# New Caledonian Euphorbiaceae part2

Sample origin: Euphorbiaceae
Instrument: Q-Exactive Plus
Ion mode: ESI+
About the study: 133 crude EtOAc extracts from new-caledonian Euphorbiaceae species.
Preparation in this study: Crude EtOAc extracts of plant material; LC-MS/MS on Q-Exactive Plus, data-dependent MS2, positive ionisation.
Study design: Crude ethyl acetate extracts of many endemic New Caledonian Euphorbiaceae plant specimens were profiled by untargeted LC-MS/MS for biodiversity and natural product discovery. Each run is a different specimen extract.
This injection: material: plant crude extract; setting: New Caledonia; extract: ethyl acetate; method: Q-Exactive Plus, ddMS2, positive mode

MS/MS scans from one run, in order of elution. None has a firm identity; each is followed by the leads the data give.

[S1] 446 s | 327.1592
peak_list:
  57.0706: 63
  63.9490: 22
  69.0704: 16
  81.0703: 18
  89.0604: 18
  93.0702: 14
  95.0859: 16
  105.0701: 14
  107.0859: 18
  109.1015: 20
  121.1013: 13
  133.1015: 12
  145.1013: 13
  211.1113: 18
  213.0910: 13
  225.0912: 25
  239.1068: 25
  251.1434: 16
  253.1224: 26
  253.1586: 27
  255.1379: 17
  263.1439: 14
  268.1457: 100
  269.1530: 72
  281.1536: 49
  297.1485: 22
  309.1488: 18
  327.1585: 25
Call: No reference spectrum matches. No confident formula. By mass alone: 145.1013 C11H13+, 109.1015 C8H13+, 107.0859 C8H11+, 105.0701 C8H9+, 95.0859 C7H11+, 93.0702 C7H9+, 81.0703 C6H9+, 69.0704 C5H9+.

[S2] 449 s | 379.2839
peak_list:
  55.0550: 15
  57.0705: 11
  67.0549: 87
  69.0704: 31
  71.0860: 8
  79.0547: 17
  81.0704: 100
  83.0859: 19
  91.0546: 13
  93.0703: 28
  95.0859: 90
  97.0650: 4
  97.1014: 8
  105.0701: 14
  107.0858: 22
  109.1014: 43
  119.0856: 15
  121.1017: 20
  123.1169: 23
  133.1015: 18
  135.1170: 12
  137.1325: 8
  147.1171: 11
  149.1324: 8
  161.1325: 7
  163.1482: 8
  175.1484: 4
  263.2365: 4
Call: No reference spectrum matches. No confident formula. By mass alone: 163.1482 C12H19+, 161.1325 C12H17+, 149.1324 C11H17+, 147.1171 C11H15+, 137.1325 C10H17+, 123.1169 C9H15+, 119.0856 C9H11+, 109.1014 C8H13+, 107.0858 C8H11+, 105.0701 C8H9+, 97.1014 C7H13+, 95.0859 C7H11+, 93.0703 C7H9+, 91.0546 C7H7+, 83.0859 C6H11+, 81.0704 C6H9+, 79.0547 C6H7+, 71.0860 C5H11+, 69.0704 C5H9+.

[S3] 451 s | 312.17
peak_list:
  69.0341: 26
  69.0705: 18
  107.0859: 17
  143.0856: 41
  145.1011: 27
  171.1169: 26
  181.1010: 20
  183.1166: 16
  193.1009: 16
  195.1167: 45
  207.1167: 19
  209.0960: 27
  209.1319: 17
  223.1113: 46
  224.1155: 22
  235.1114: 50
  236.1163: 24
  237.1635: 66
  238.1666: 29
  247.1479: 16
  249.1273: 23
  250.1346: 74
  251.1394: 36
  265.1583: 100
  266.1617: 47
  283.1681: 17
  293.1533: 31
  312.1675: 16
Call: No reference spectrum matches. No confident formula. By mass alone: 171.1169 C13H15+, 145.1011 C11H13+, 143.0856 C11H11+, 107.0859 C8H11+.

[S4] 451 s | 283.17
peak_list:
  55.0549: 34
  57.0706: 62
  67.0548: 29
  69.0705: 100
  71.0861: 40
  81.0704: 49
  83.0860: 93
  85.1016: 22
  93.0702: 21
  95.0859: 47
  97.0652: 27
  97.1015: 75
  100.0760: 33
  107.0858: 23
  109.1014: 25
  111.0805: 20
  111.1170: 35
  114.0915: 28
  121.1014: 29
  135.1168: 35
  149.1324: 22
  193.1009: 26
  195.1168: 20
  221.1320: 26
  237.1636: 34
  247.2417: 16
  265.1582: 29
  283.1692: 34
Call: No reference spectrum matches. No confident formula. By mass alone: 149.1324 C11H17+, 111.1170 C8H15+, 111.0805 C7H11O+, 109.1014 C8H13+, 107.0858 C8H11+, 97.1015 C7H13+, 97.0652 C6H9O+, 95.0859 C7H11+, 93.0702 C7H9+, 85.1016 C6H13+, 83.0860 C6H11+, 81.0704 C6H9+, 71.0861 C5H11+.

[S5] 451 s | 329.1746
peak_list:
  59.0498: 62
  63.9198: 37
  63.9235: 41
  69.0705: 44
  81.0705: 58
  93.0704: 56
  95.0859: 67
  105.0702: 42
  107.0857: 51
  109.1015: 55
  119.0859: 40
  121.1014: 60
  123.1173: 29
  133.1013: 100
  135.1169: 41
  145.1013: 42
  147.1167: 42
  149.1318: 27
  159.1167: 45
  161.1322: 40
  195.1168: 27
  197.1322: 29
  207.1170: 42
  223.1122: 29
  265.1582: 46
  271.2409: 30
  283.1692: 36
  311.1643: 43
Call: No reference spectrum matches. No confident formula. By mass alone: 159.1167 C12H15+, 147.1167 C11H15+, 145.1013 C11H13+, 123.1173 C9H15+, 119.0859 C9H11+, 109.1015 C8H13+, 107.0857 C8H11+, 105.0702 C8H9+, 95.0859 C7H11+, 93.0704 C7H9+, 81.0705 C6H9+, 69.0705 C5H9+.

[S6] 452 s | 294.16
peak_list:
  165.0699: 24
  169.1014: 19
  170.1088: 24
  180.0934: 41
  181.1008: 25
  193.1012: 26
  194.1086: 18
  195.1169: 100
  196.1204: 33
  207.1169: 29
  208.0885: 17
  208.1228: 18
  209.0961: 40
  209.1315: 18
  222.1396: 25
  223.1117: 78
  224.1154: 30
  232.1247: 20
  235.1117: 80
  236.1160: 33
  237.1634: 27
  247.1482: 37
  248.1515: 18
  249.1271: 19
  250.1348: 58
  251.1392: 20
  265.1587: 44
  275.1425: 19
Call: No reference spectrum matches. No confident formula. By mass alone: 169.1014 C13H13+.

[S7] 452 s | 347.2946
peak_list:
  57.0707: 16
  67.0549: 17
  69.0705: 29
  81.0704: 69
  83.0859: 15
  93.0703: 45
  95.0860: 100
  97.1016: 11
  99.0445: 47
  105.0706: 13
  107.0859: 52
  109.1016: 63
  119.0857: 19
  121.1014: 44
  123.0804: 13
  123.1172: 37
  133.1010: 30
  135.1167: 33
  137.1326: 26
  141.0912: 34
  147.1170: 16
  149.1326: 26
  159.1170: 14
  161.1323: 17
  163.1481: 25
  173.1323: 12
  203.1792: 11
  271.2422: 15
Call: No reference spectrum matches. No confident formula. By mass alone: 173.1323 C13H17+, 163.1481 C12H19+, 161.1323 C12H17+, 159.1170 C12H15+, 149.1326 C11H17+, 147.1170 C11H15+, 141.0912 C8H13O2+, 137.1326 C10H17+, 123.1172 C9H15+, 123.0804 C8H11O+, 119.0857 C9H11+, 109.1016 C8H13+, 107.0859 C8H11+, 99.0445 C5H7O2+, 97.1016 C7H13+, 95.0860 C7H11+, 93.0703 C7H9+, 83.0859 C6H11+, 81.0704 C6H9+.

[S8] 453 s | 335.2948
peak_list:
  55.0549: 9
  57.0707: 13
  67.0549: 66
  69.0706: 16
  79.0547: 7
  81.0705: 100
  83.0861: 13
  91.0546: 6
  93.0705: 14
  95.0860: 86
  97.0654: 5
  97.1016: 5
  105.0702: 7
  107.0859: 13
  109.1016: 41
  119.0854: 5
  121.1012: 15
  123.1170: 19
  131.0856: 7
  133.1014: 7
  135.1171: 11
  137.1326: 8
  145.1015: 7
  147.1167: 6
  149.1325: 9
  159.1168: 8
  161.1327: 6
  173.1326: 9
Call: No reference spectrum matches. No confident formula. By mass alone: 161.1327 C12H17+, 149.1325 C11H17+, 147.1167 C11H15+, 137.1326 C10H17+, 131.0856 C10H11+, 123.1170 C9H15+, 119.0854 C9H11+, 109.1016 C8H13+, 107.0859 C8H11+, 105.0702 C8H9+, 97.1016 C7H13+, 97.0654 C6H9O+, 95.0860 C7H11+, 93.0705 C7H9+, 91.0546 C7H7+, 83.0861 C6H11+, 81.0705 C6H9+, 79.0547 C6H7+.

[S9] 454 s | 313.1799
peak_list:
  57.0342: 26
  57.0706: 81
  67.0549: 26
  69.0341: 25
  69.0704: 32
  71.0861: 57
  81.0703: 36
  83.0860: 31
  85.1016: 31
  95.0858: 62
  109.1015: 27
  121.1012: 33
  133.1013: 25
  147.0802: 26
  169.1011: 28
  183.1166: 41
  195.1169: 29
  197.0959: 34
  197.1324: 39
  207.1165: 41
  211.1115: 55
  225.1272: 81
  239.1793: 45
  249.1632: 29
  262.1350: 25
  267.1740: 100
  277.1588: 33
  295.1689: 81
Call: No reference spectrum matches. No confident formula. By mass alone: 169.1011 C13H13+, 109.1015 C8H13+, 95.0858 C7H11+, 85.1016 C6H13+, 83.0860 C6H11+, 81.0703 C6H9+, 71.0861 C5H11+, 69.0704 C5H9+, 69.0341 C4H5O+.

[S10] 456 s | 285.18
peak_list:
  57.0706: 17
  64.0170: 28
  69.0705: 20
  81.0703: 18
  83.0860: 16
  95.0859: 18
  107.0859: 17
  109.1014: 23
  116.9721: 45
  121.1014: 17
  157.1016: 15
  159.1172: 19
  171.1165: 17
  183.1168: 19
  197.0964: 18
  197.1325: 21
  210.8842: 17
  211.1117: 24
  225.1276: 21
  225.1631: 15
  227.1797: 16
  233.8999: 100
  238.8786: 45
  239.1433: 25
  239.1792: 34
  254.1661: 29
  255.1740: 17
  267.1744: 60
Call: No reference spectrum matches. No confident formula. By mass alone: 109.1014 C8H13+, 107.0859 C8H11+, 95.0859 C7H11+, 83.0860 C6H11+, 81.0703 C6H9+.

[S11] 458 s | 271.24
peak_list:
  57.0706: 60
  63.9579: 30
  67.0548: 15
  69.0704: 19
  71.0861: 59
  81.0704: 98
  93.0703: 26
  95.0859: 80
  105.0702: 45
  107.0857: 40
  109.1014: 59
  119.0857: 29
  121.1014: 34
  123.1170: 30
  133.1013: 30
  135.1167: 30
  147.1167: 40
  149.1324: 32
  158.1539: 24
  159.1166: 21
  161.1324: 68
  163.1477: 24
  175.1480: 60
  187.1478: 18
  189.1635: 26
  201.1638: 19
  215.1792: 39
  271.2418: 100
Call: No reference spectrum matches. No confident formula. By mass alone: 149.1324 C11H17+, 147.1167 C11H15+, 123.1170 C9H15+, 109.1014 C8H13+, 107.0857 C8H11+, 95.0859 C7H11+, 93.0703 C7H9+, 81.0704 C6H9+, 71.0861 C5H11+, 69.0704 C5H9+, 67.0548 C5H7+.

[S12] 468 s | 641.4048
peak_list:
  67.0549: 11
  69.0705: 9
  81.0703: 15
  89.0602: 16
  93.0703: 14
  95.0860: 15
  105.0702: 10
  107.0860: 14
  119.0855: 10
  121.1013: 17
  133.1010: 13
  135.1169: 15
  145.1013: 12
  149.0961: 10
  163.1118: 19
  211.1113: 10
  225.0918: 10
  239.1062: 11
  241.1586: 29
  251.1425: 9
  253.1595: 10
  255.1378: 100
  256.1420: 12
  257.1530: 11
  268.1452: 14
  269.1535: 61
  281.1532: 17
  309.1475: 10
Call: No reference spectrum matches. No confident formula. By mass alone: 163.1118 C11H15O+, 149.0961 C10H13O+, 145.1013 C11H13+, 119.0855 C9H11+, 107.0860 C8H11+, 105.0702 C8H9+, 95.0860 C7H11+, 93.0703 C7H9+, 89.0602 C4H9O2+, 81.0703 C6H9+. Possible markers: 89.0602 (polyethylene glycol unit).

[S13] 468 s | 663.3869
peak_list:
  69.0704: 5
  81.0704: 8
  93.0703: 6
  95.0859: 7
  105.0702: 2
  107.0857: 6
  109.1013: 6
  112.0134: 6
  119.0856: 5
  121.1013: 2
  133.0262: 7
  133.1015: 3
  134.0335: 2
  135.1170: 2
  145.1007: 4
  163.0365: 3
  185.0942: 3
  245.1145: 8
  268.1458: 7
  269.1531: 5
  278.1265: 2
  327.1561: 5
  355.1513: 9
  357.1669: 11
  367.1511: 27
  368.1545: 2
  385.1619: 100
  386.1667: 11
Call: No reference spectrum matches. No confident formula. By mass alone: 119.0856 C9H11+, 109.1013 C8H13+, 107.0857 C8H11+, 95.0859 C7H11+, 93.0703 C7H9+, 81.0704 C6H9+, 69.0704 C5H9+.

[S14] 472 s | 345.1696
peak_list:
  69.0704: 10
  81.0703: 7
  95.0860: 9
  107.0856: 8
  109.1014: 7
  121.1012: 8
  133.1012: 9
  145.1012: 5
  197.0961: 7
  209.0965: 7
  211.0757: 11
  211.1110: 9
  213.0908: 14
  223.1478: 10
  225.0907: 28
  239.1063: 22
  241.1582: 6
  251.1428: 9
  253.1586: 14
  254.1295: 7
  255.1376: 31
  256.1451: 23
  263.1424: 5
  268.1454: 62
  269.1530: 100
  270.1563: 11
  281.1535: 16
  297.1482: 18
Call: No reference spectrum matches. No confident formula. By mass alone: 145.1012 C11H13+, 109.1014 C8H13+, 107.0856 C8H11+, 95.0860 C7H11+, 81.0703 C6H9+, 69.0704 C5H9+.

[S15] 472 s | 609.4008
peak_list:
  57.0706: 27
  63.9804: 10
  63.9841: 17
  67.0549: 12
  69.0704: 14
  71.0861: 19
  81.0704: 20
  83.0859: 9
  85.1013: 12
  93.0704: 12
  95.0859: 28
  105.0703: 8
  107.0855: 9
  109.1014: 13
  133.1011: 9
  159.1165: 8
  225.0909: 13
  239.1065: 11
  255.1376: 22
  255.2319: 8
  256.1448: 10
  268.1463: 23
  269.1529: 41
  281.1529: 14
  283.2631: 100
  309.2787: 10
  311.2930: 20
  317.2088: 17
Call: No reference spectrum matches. No confident formula. By mass alone: 109.1014 C8H13+, 107.0855 C8H11+, 105.0703 C8H9+, 95.0859 C7H11+, 93.0704 C7H9+, 85.1013 C6H13+, 83.0859 C6H11+, 81.0704 C6H9+, 69.0704 C5H9+.

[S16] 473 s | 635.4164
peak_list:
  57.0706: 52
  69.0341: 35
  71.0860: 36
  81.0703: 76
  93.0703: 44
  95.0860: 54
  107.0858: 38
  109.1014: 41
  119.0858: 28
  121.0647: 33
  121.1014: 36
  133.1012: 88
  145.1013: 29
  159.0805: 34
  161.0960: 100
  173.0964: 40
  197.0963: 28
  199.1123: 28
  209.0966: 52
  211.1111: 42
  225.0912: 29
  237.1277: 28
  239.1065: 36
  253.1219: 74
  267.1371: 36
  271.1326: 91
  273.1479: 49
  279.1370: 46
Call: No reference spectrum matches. No confident formula. By mass alone: 161.0960 C11H13O+, 145.1013 C11H13+, 121.0647 C8H9O+, 119.0858 C9H11+, 109.1014 C8H13+, 107.0858 C8H11+, 95.0860 C7H11+, 93.0703 C7H9+, 81.0703 C6H9+, 71.0860 C5H11+.

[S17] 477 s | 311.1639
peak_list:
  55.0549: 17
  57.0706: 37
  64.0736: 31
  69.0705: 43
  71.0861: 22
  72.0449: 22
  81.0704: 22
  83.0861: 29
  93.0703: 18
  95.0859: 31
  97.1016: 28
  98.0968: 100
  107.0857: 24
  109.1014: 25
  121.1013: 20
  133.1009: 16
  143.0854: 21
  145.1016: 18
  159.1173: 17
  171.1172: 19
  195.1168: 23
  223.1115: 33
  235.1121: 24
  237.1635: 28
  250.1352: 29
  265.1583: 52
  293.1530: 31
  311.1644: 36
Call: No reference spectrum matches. No confident formula. By mass alone: 171.1172 C13H15+, 159.1173 C12H15+, 145.1016 C11H13+, 143.0854 C11H11+, 109.1014 C8H13+, 107.0857 C8H11+, 98.0968 C6H12N+, 97.1016 C7H13+, 95.0859 C7H11+, 93.0703 C7H9+, 83.0861 C6H11+, 81.0704 C6H9+, 72.0449 C3H6NO+, 71.0861 C5H11+, 69.0705 C5H9+.

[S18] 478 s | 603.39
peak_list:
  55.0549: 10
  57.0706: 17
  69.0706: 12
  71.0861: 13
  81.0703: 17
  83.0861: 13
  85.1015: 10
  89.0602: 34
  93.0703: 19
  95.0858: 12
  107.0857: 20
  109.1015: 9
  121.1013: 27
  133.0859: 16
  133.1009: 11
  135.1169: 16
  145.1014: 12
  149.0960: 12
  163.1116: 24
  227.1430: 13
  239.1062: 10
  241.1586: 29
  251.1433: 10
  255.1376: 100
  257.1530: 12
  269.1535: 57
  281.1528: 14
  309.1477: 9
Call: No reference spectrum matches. No confident formula. By mass alone: 163.1116 C11H15O+, 149.0960 C10H13O+, 145.1014 C11H13+, 109.1015 C8H13+, 107.0857 C8H11+, 95.0858 C7H11+, 93.0703 C7H9+, 89.0602 C4H9O2+, 85.1015 C6H13+, 83.0861 C6H11+, 81.0703 C6H9+, 71.0861 C5H11+. Possible markers: 89.0602 (polyethylene glycol unit).

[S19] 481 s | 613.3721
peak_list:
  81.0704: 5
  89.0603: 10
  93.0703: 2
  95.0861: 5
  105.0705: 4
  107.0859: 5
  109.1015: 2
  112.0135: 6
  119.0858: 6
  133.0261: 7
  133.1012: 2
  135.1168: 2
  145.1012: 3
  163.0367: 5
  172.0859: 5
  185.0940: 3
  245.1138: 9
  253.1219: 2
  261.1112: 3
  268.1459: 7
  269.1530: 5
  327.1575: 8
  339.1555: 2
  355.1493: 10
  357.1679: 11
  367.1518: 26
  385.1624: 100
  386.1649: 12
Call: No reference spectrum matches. No confident formula. By mass alone: 119.0858 C9H11+, 107.0859 C8H11+, 95.0861 C7H11+, 89.0603 C4H9O2+.
